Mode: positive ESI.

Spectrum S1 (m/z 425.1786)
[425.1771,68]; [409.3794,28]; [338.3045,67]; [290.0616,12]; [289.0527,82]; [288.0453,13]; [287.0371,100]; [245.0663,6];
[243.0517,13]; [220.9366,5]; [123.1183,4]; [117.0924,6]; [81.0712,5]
Peaks explained: 289.0527 C9H14NaO9+, 287.0371 C9H12NaO9+, 245.0663 C10H13O7+. Tentative composition C19H30NaO9+. (p = 0.51). Retention time: 3.6 min.

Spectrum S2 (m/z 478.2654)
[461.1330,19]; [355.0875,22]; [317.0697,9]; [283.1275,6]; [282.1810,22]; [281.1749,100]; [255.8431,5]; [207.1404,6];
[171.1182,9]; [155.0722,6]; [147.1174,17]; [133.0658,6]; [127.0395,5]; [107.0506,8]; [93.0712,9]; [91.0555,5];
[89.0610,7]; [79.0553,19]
Likely formula C22H36O10 ([M+NH4]+, ion C22H40NO10+). A better scan would help confirm this. (p = 0.91). Retention time: 3.4 min.

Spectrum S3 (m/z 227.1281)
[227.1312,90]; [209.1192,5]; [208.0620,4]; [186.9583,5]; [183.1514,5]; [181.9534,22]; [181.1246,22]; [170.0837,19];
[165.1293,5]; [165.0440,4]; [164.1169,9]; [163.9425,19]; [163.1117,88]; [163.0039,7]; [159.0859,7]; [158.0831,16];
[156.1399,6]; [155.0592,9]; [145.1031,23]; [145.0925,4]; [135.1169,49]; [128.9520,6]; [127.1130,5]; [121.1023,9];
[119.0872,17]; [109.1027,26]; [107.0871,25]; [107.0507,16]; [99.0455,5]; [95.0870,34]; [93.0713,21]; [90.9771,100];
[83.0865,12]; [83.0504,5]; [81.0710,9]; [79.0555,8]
Losses from the precursor: CH2O2 + H2O to 163.1117, C5H8O4 to 95.0870. Small ions: 135.1169 C10H15+. Retention time: 3.4 min.

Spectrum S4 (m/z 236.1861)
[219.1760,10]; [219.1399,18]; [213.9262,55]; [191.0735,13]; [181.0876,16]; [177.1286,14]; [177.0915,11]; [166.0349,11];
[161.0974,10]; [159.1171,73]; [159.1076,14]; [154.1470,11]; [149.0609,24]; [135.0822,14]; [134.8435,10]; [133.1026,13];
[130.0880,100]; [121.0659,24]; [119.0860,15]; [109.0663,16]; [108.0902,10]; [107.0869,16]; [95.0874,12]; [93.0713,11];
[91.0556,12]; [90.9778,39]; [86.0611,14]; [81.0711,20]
Unknown. Retention time: 3.3 min.

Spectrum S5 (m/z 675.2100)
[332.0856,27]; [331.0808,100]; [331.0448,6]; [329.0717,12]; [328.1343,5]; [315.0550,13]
Main product ions: 331.0808 C17H15O7+, 331.0448 C16H11O8+, 329.0717 C10H17O12+. Tentative composition C36H35O13+. (p = 0.51). Retention time: 3.6 min.

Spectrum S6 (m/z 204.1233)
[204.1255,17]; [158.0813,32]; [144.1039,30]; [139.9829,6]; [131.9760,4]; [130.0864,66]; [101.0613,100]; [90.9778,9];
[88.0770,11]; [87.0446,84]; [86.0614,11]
Losses from the precursor: C2H6O to 158.0813. Ion formula C9H18NO4+; adduct and structure open. A better scan would help confirm this. (p = 0.97). Retention time: 3.5 min.

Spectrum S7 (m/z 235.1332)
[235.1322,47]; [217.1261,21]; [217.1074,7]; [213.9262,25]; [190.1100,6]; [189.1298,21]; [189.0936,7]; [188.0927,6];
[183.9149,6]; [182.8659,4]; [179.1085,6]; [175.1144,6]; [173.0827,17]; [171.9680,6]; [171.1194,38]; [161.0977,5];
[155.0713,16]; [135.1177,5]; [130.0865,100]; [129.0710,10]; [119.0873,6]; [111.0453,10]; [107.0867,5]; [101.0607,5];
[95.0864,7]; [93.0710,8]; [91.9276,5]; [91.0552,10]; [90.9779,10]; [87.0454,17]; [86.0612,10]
Small ions: 135.1177 C10H15+, 95.0864 C7H11+. Retention time: 3.4 min.

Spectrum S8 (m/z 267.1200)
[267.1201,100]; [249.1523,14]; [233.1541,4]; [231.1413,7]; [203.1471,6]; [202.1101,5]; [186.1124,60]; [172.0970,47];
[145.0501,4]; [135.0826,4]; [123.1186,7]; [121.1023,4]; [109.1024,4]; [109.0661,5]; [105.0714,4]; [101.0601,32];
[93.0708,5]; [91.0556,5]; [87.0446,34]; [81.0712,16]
Small ions: 101.0601 C5H9O2+, 93.0708 C7H9+, 87.0446 C4H7O2+. Retention time: 3.6 min.

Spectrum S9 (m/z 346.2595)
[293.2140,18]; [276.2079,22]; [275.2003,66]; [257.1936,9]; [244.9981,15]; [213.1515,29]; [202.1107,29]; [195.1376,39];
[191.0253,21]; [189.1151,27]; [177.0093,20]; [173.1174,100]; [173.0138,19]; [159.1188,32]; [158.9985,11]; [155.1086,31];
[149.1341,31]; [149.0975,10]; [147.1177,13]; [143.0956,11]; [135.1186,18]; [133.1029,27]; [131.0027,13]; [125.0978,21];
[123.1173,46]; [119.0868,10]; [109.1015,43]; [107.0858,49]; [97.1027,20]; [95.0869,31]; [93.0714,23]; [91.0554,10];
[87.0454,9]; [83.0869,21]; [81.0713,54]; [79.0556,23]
Ion formula C18H36NO5+; adduct and structure open. A better scan would help confirm this. Retention time: 3.6 min.

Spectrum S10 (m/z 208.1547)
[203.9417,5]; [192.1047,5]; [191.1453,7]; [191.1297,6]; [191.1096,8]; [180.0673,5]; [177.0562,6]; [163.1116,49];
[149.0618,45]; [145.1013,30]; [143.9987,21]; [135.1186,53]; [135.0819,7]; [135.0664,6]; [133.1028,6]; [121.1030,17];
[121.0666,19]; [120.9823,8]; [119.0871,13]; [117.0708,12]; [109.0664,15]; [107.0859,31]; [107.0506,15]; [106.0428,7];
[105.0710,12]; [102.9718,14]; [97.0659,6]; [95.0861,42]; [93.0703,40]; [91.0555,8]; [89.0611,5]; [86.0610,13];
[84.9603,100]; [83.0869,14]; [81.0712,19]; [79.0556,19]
Tentative composition C9H22NO4+. Another ion of the same compound would help confirm this. Some main peaks are unassigned, so the spectrum may be mixed. Retention time: 3.4 min.

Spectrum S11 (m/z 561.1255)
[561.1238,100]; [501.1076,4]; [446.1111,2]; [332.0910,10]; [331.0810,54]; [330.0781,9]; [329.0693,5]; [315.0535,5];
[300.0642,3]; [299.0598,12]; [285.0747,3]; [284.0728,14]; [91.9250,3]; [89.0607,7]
Tentative formulas, best first: C23H29O14S+ (score 0.16, explains 88%). Retention time: 3.6 min.

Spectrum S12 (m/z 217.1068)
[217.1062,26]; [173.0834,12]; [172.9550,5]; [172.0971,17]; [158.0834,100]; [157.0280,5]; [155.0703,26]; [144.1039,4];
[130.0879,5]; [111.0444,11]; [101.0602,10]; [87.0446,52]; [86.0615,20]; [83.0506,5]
Tentative composition C9H14N4NaO+. This spectrum alone may not be enough to confirm it. Some main peaks are unassigned, so the spectrum may be mixed. Retention time: 3.6 min.

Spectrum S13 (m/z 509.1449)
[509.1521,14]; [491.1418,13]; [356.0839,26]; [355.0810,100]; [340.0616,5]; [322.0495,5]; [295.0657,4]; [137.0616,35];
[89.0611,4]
Peaks explained: 355.0810 C19H15O7+, 295.0657 C10H15O10+. Likely formula C27H24O10 ([M+H]+, ion C27H25O10+). (p = 0.86). Retention time: 3.5 min.
Candidates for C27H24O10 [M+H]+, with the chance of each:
  COc1cc(C2c3c(cc(OC)c(O)c3OC)-c3oc4cc(O)cc(O)c4c(=O)c3C2CO)ccc1O: 0.15
  not listed: 0.85

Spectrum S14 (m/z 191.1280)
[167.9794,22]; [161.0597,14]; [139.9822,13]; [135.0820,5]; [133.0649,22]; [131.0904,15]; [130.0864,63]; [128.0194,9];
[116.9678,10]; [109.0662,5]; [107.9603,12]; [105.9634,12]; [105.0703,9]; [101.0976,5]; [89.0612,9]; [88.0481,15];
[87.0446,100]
Fragments: 105.0703 C8H9+, 87.0446 C4H7O2+. Likely formula C9H18O4 ([M+H]+, ion C9H19O4+). Some main peaks are unassigned, so the spectrum may be mixed. Retention time: 3.3 min.

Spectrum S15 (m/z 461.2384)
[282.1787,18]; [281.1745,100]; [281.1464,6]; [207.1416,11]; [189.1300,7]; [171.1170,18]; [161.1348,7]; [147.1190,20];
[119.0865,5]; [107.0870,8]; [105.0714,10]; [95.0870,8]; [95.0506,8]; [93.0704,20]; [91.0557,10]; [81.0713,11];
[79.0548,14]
Losses from the precursor: C6H12O6 to 281.1745. Tentative composition C22H37O10+. Another ion of the same compound would help confirm this. (p = 0.84). Retention time: 3.4 min.

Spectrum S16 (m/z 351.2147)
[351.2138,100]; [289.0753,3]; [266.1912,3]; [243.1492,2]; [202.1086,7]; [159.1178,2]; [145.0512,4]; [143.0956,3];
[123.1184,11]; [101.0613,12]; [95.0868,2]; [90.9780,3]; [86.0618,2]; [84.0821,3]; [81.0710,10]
Small ions: 159.1178 C12H15+, 145.0512 C7H5N4+. Retention time: 3.6 min.

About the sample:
Organism or sample type: Zea mays
Mass spectrometer: Q-Exactive
Run details: method: Q-Exactive LC-MS/MS; health: infected
Title: 3D-Maize I
Tags: Maize, Metabolomics, LC-MS/MS
